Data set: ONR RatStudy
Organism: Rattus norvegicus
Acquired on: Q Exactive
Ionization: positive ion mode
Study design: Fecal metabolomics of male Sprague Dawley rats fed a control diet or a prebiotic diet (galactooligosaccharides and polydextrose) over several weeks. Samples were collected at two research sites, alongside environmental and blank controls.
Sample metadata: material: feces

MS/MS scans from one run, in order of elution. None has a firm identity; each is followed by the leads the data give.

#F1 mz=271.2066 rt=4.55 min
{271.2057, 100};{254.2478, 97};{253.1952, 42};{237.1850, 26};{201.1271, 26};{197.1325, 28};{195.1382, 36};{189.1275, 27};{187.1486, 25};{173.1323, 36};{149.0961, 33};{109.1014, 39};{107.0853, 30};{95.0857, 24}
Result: Tentative composition C19H27O+. Estimated probability 0.84.
Fragment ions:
95.0857 C7H11+
107.0853 C8H11+
109.1014 C8H13+
149.0961 C10H13O+
173.1323 C13H17+ loss of C6H10O
187.1486 C14H19+ loss of C5H8O
189.1275 C13H17O+ loss of C6H10
197.1325 C15H17+ loss of C4H10O
201.1271 C14H17O+ loss of C5H10
253.1952 C19H25+ loss of H2O
271.2057 C19H27O+ (precursor)

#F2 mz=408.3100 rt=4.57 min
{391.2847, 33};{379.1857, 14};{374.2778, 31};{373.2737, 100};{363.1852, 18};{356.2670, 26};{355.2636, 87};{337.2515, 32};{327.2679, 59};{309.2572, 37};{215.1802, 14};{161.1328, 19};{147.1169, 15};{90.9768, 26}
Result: [M+NH4]+ of C24H38O4; best candidate, uncertain: 12-Ketolithocholic acid, CC(CCC(=O)O)C1CCC2C3CCC4CC(O)CCC4(C)C3CC(=O)C12C. Likely class: Steroids and steroid derivatives. Estimated probability 0.56.
Chance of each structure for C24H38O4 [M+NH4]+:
12-Ketolithocholic acid, CC(CCC(=O)O)C1CCC2C3CCC4CC(O)CCC4(C)C3CC(=O)C12C, p=56%
7beta-Hydroxy-12-oxo-5beta-cholan-24-oic Acid, CC(CCC(=O)O)C1CCC2C3C(O)CC4CCCCC4(C)C3CC(=O)C12C, p=7%
3a,7k-chenodeoxy-cholic-acid, CC(CCC(=O)O)C1CCC2C3C(=O)CC4CC(O)CCC4(C)C3CCC12C, p=6%
other, p=31%
Fragment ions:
147.1169 C11H15+
161.1328 C12H17+
215.1802 C16H23+
309.2572 C23H33+ loss of CH9NO4
327.2679 C23H35O+ loss of CH7NO3
337.2515 C24H33O+ loss of H9NO3
355.2636 C24H35O2+ loss of 2 H2O + NH3
373.2737 C24H37O3+ loss of H2O + NH3
391.2847 C24H39O4+ loss of NH3

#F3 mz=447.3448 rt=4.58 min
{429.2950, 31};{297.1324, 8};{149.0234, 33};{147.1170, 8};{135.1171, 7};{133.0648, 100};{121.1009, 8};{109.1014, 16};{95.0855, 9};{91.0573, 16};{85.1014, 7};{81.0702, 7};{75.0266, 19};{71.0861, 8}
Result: Tentative composition C28H47O4+. A better scan would help confirm this. Estimated probability 0.57.
Fragment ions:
71.0861 C5H11+
81.0702 C6H9+
85.1014 C6H13+
95.0855 C7H11+
109.1014 C8H13+
121.1009 C9H13+
133.0648 C9H9O+
135.1171 C10H15+
147.1170 C11H15+
149.0234 C8H5O3+

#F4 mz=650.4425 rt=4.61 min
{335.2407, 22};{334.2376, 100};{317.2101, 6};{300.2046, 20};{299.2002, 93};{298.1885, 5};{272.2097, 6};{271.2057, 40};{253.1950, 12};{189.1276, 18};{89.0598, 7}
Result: Tentative composition C40H60NO6+. Another ion of the same compound would help confirm this. Estimated probability 0.70.
Fragment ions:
189.1276 C13H17O+
253.1950 C19H25+
271.2057 C19H27O+
299.2002 C20H27O2+
317.2101 C20H29O3+
334.2376 C20H32NO3+

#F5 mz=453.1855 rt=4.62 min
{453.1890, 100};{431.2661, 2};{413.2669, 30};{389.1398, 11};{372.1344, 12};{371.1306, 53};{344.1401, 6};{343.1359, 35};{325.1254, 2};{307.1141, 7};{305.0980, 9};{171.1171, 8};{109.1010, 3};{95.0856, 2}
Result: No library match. Formula: undetermined. Fragments with one fitting formula: 171.1171 C13H15+, 109.1010 C8H13+.

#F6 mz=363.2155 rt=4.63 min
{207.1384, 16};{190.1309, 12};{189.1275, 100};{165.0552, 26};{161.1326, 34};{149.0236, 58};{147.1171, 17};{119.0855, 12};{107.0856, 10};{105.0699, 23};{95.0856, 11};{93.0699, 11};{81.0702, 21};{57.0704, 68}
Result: C21H31O5+; most likely C21H30O5 as [M+H]+. No structure assigned. A better scan would help confirm this. Estimated probability 0.73.
Fragment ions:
57.0704 C4H9+
81.0702 C6H9+
93.0699 C7H9+
95.0856 C7H11+
105.0699 C8H9+
107.0856 C8H11+
119.0855 C9H11+
147.1171 C11H15+
149.0236 C8H5O3+
161.1326 C12H17+
165.0552 C9H9O3+
189.1275 C13H17O+
207.1384 C13H19O2+

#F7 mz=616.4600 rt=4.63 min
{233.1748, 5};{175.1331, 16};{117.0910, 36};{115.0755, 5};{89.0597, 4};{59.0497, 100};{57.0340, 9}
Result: Likely PPG (10), CC(O)COC(C)COC(C)COC(C)COC(C)COC(C)COC(C)COC(C)COC(C)COC(C)CO (C30H62O11, [M+NH4]+). Likely class: Organooxygen compounds. Estimated probability 0.81.
Chance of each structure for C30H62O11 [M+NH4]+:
PPG (10), CC(O)COC(C)COC(C)COC(C)COC(C)COC(C)COC(C)COC(C)COC(C)COC(C)CO, p=81%
CC(O)COC(C)COC(C)COC(C)COC(C)COCC(C)OCC(C)OCC(C)OCC(C)OCC(C)O, p=6%
other, p=13%
Fragment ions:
57.0340 C3H5O+
59.0497 C3H7O+
89.0597 C4H9O2+ (*COC(C)CO)
115.0755 C6H11O2+
117.0910 C6H13O2+
175.1331 C9H19O3+
233.1748 C12H25O4+

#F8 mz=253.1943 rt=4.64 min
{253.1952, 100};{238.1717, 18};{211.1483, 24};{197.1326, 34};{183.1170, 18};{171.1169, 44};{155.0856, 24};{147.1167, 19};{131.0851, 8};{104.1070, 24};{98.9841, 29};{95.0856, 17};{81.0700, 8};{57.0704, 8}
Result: Tentative composition C19H25+. A better scan would help confirm this. Estimated probability 0.74.
Fragment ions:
57.0704 C4H9+
81.0700 C6H9+
95.0856 C7H11+
131.0851 C10H11+
147.1167 C11H15+
155.0856 C12H11+ loss of C7H14
171.1169 C13H15+ loss of C6H10
183.1170 C14H15+ loss of C5H10
197.1326 C15H17+ loss of C4H8
211.1483 C16H19+ loss of C3H6
238.1717 C18H22+•
253.1952 C19H25+ (precursor)

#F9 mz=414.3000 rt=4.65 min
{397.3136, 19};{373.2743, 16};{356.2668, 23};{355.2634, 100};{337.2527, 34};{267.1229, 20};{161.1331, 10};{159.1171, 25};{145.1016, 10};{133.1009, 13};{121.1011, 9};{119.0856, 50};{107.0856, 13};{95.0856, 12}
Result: Tentatively Glycoursodeoxycholic acid, CC(CCC(=O)NCC(=O)O)C1CCC2C3C(O)CC4CC(O)CCC4(C)C3CCC12C or a related isomer (C26H43NO5, [M+H-2H2O]+). Likely class: Steroids and steroid derivatives. A better scan would help confirm this. Estimated probability 0.64.
Chance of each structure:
Glycoursodeoxycholic acid, CC(CCC(=O)NCC(=O)O)C1CCC2C3C(O)CC4CC(O)CCC4(C)C3CCC12C as [M+H-2H2O]+, p=18%
Glycohyodeoxycholic acid, CC(CCC(=O)NCC(=O)O)C1CCC2C3CC(O)C4CC(O)CCC4(C)C3CCC12C as [M+H-2H2O]+, p=8%
CC(CCC(=O)O)C1CCC2C3C(O)CC4CC(OC(=O)CN)CCC4(C)C3CCC12C as [M+H-2H2O]+, p=6%
CC(CCC(=O)NCC(=O)O)C1CCC2C3CC=C4CC(O)CCC4(C)C3CCC12C as [M+H-H2O]+, p=4%
other, p=64%
Fragment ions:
95.0856 C7H11+
107.0856 C8H11+
119.0856 C9H11+
121.1011 C9H13+
133.1009 C10H13+
145.1016 C11H13+
159.1171 C12H15+
161.1331 C12H17+
337.2527 C24H33O+ loss of C2H7NO2
355.2634 C24H35O2+ loss of C2H5NO
373.2743 C24H37O3+ loss of C2H3N

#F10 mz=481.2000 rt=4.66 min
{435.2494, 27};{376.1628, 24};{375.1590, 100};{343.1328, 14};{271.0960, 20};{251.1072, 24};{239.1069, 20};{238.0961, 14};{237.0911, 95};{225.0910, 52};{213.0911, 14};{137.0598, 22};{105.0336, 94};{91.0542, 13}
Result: C31H29O5+; most likely C31H28O5 as [M+H]+. No structure assigned. Estimated probability 0.76.
Fragment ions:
91.0542 C7H7+
105.0336 C7H5O+
137.0598 C8H9O2+
213.0911 C14H13O2+
225.0910 C15H13O2+
237.0911 C16H13O2+
239.1069 C16H15O2+
251.1072 C17H15O2+
271.0960 C16H15O4+
343.1328 C23H19O3+
375.1590 C24H23O4+

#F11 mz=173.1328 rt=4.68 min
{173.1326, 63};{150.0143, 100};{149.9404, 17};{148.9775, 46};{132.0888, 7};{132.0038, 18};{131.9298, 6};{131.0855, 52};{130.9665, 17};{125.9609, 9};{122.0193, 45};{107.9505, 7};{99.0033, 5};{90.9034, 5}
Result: Ion formula C13H17+; adduct and structure open. A better scan would help confirm this. Much of the strong signal is not assigned to this ion.

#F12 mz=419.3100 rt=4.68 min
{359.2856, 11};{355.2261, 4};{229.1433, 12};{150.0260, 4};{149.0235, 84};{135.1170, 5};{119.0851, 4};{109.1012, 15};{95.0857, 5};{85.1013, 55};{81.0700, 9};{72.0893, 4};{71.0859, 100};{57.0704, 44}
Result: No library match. Formula: undetermined. Fragments with one fitting formula: 109.1012 C8H13+, 95.0857 C7H11+, 85.1013 C6H13+, 81.0700 C6H9+, 71.0859 C5H11+, 57.0704 C4H9+.

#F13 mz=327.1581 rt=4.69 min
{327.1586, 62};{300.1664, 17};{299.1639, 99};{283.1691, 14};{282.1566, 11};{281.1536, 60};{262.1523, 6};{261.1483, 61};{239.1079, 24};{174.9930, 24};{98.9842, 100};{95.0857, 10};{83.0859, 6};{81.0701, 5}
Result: Tentative composition C20H23O4+. Estimated probability 0.70.
Fragment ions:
81.0701 C6H9+
83.0859 C6H11+
95.0857 C7H11+
239.1079 C16H15O2+ loss of C4H8O2
261.1483 C16H21O3+ loss of C4H2O
281.1536 C19H21O2+ loss of CH2O2
283.1691 C19H23O2+ loss of CO2
299.1639 C19H23O3+ loss of CO
327.1586 C20H23O4+ (precursor)

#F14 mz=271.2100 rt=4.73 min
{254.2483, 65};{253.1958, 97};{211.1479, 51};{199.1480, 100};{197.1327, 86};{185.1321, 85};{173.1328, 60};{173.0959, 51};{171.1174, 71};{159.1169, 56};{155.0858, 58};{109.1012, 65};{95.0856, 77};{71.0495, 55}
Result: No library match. Formula: undetermined. Fragments with one fitting formula: 109.1012 C8H13+, 95.0856 C7H11+.

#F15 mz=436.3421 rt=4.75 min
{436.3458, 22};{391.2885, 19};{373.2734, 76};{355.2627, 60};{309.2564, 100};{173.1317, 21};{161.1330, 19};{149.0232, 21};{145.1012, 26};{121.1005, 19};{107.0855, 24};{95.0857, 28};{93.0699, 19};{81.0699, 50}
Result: C26H46NO4+; most likely C26H42O4 as [M+NH4]+. No structure assigned. Likely class: Steroids and steroid derivatives. Estimated probability 0.84.
Chance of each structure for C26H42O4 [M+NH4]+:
CCOC(=O)CCC(C)C1CCC2C3CCC4CC(O)CCC4(C)C3CC(=O)C12C (in silico), p=13%
COC(=O)CCC(C)C1CCC2C3CCC4CC(OC)CCC4(C)C3CC(=O)C12C, p=6%
other, p=81%
Fragment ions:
81.0699 C6H9+
93.0699 C7H9+
95.0857 C7H11+
107.0855 C8H11+
121.1005 C9H13+
145.1012 C11H13+
149.0232 C8H5O3+
161.1330 C12H17+
173.1317 C13H17+
309.2564 C23H33+
355.2627 C24H35O2+ loss of C2H11NO2
373.2734 C24H37O3+ loss of C2H9NO
436.3458 C26H46NO4+ (precursor)

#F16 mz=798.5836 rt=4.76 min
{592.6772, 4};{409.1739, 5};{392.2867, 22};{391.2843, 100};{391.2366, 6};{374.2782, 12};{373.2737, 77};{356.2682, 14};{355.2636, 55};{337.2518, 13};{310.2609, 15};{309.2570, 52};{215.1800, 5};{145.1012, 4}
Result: Tentative composition C48H80NO8+. Another ion of the same compound would help confirm this. Estimated probability 0.74.
Fragment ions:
145.1012 C11H13+
215.1800 C16H23+
309.2570 C23H33+
337.2518 C24H33O+
355.2636 C24H35O2+
373.2737 C24H37O3+
391.2843 C24H39O4+

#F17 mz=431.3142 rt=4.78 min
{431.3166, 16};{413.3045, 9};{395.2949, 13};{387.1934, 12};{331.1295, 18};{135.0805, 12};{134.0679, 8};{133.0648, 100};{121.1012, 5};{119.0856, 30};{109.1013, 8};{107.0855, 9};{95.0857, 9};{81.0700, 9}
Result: C27H43O4+; most likely C27H42O4 as [M+H]+. No structure assigned. Estimated probability 0.75.
Fragment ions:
81.0700 C6H9+
95.0857 C7H11+
107.0855 C8H11+
109.1013 C8H13+
119.0856 C9H11+
121.1012 C9H13+
133.0648 C9H9O+
135.0805 C9H11O+
395.2949 C27H39O2+ loss of 2 H2O
413.3045 C27H41O3+ loss of H2O
431.3166 C27H43O4+ (precursor)

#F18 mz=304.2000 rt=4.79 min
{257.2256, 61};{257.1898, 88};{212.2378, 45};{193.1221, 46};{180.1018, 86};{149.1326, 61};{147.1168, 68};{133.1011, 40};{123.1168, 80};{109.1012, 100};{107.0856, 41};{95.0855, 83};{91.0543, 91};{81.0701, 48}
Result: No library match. Formula candidates: C17H26N3O2+, score 0.21. Fragments with one fitting formula: 149.1326 C11H17+, 147.1168 C11H15+, 133.1011 C10H13+, 123.1168 C9H15+, 109.1012 C8H13+, 107.0856 C8H11+, 95.0855 C7H11+, 91.0543 C7H7+, 81.0701 C6H9+. Often a marker: 91.0543 (benzyl or tropylium); isomers are possible.

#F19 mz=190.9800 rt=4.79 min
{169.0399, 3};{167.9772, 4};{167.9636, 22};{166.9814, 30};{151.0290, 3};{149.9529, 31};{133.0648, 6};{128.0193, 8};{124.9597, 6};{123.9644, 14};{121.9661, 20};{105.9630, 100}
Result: Reads as inorganic or metal-containing ion. Estimated probability 0.80.

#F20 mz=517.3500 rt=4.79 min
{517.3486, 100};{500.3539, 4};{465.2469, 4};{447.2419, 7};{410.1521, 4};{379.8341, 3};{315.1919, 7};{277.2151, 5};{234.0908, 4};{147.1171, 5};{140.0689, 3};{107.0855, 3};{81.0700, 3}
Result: Tentative composition C29H50NaO6+. A better scan would help confirm this.

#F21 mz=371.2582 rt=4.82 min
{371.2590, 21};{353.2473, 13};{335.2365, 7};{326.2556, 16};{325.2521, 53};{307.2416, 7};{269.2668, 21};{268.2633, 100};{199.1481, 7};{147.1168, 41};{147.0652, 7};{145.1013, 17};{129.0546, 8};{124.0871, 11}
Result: Ion formula C24H35O3+; adduct and structure open.

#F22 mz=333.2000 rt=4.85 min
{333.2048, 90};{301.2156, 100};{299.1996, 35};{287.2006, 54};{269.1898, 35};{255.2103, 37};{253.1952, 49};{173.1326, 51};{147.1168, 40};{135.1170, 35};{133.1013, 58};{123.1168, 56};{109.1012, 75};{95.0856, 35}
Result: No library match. Formula candidates: C20H30O2P+, score 0.16. Fragments with one fitting formula: 173.1326 C13H17+, 147.1168 C11H15+, 135.1170 C10H15+, 133.1013 C10H13+, 123.1168 C9H15+, 109.1012 C8H13+, 95.0856 C7H11+.

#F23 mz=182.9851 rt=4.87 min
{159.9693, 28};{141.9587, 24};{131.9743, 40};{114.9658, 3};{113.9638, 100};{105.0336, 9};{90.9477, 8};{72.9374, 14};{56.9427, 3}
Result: Reads as inorganic or metal-containing ion. Estimated probability 0.80.

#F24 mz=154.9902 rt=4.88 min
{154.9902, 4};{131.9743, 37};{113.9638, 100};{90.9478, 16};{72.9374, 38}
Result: Reads as inorganic or metal-containing ion. Estimated probability 0.80.

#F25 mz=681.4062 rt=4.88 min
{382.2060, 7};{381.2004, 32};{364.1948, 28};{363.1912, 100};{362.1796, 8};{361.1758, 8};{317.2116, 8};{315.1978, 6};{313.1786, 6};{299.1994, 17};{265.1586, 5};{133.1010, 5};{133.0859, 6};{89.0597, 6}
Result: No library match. Formula: undetermined. Fragments with one fitting formula: 133.1010 C10H13+, 89.0597 C4H9O2+.

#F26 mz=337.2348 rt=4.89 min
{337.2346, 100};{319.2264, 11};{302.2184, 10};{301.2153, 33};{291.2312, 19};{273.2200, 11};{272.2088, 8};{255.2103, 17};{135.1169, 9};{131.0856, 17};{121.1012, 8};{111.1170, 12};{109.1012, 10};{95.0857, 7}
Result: C20H33O4+; most likely C20H32O4 as [M+H]+. No structure assigned. Likely class: Prenol lipids. Estimated probability 0.82.
Fragment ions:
95.0857 C7H11+
109.1012 C8H13+
111.1170 C8H15+
121.1012 C9H13+
131.0856 C10H11+
135.1169 C10H15+
255.2103 C19H27+ loss of CH6O4
273.2200 C19H29O+ loss of CH2O2 + H2O
291.2312 C19H31O2+ loss of CH2O2
301.2153 C20H29O2+ loss of 2 H2O
319.2264 C20H31O3+ loss of H2O
337.2346 C20H33O4+ (precursor)

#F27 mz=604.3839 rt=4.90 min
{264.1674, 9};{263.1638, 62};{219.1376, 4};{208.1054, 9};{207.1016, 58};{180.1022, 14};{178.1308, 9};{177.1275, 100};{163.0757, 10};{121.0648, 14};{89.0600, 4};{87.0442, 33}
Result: Likely Cc1cc(CCC(=O)OCCOCCOCCOC(=O)CCc2cc(C)c(O)c(C(C)(C)C)c2)cc(C(C)(C)C)c1O (C34H50O8, [M+NH4]+). Likely class: Benzene and substituted derivatives. Estimated probability 0.84.
Chance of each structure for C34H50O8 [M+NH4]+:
Cc1cc(CCC(=O)OCCOCCOCCOC(=O)CCc2cc(C)c(O)c(C(C)(C)C)c2)cc(C(C)(C)C)c1O, p=84%
other, p=16%
Fragment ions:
87.0442 C4H7O2+
121.0648 C8H9O+
163.0757 C10H11O2+
177.1275 C12H17O+ (*Cc1cc(C)c(O)c(C(C)(C)C)c1)
180.1022 C10H14NO2+
207.1016 C12H15O3+
263.1638 C16H23O3+ (*CCOC(=O)CCc1cc(C)c(O)c(C(C)(C)C)c1)

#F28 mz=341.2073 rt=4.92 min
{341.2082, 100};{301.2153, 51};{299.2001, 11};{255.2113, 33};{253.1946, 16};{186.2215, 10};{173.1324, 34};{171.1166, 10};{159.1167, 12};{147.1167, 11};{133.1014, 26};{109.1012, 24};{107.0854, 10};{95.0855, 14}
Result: Tentative composition C20H30NaO3+. Another ion of the same compound would help confirm this. Estimated probability 0.84.
Fragment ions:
95.0855 C7H11+
107.0854 C8H11+
109.1012 C8H13+
133.1014 C10H13+
147.1167 C11H15+
159.1167 C12H15+
171.1166 C13H15+
173.1324 C13H17+
253.1946 C19H25+ loss of CH5NaO3
255.2113 C19H27+ loss of CH3NaO3
341.2082 C20H30NaO3+ (precursor)

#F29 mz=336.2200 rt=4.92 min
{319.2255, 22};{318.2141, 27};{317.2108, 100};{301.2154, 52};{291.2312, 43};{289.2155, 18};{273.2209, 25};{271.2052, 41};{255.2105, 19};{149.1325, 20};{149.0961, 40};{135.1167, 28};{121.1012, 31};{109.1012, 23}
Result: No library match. Formula: undetermined. Fragments with one fitting formula: 149.1325 C11H17+, 135.1167 C10H15+, 121.1012 C9H13+, 109.1012 C8H13+.
